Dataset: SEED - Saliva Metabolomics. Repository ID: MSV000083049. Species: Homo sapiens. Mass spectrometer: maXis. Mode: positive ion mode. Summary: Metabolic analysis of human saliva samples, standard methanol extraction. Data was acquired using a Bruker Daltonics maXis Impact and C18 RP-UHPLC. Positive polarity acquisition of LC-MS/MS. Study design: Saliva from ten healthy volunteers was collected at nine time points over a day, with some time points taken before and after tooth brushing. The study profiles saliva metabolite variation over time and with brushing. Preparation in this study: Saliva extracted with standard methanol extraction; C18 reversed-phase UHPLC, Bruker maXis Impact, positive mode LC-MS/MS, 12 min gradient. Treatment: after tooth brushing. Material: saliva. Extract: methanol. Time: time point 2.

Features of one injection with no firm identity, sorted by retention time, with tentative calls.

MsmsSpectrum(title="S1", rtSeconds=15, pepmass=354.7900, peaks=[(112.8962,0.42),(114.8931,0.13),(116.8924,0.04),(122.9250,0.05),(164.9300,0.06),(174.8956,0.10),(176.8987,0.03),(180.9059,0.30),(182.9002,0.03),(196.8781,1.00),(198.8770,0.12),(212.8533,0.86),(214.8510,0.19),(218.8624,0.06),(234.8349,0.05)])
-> Likely inorganic or metal-containing ion. (p = 0.80)

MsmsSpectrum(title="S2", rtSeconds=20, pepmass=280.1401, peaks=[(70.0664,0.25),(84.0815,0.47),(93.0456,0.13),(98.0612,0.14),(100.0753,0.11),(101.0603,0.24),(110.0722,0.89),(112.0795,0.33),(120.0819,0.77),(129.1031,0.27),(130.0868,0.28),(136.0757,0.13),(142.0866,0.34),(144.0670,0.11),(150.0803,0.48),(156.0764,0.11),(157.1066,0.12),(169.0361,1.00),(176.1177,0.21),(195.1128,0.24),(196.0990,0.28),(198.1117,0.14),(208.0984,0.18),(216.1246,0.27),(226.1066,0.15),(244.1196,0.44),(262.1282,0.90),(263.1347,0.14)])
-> C11H22NO7+; most likely C11H21NO7 as [M+H]+. No structure assigned. (p = 0.77).
Structure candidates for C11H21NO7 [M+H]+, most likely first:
O=C(O)CCCCNCC(=O)C(O)C(O)C(O)CO (10%)
N-(1-deoxy-fructopyranos-1-yl)-valine betaine, CC(C)C(NCC1(O)OCC(O)C(O)C1O)C(=O)O (4%)
O=C(O)CCCCNCC1(O)OC(CO)C(O)C1O (in silico) (4%)
O=CC(NCCCCC(=O)O)C(O)C(O)C(O)CO (3%)
something else (79%)
Assigned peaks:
70.0664 = C4H8N+
84.0815 = C5H10N+
98.0612 = C5H8NO+
100.0753 = C5H10NO+
101.0603 = C5H9O2+
120.0819 = C8H10N+
130.0868 = C6H12NO2+
136.0757 = C8H10NO+
142.0866 = C7H12NO2+
144.0670 = C6H10NO3+
169.0361 = C4H9O7+
196.0990 = C10H14NO3+ loss of CH8O4
198.1117 = C10H16NO3+ loss of CH6O4
208.0984 = C11H14NO3+ loss of H8O4
216.1246 = C10H18NO4+ loss of CH2O2 + H2O
226.1066 = C11H16NO4+ loss of 3 H2O
244.1196 = C11H18NO5+ loss of 2 H2O
262.1282 = C11H20NO6+ loss of H2O

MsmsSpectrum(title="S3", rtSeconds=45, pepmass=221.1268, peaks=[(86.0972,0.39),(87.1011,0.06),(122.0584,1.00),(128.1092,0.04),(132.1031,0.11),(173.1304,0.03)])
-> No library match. Tentative formulas, best first: C12H17N2O2+ 0.44. Low-mass fragments fit 86.0972 C5H12N+. Often a marker: 86.0972 (leucine or isoleucine immonium); isomers are possible.
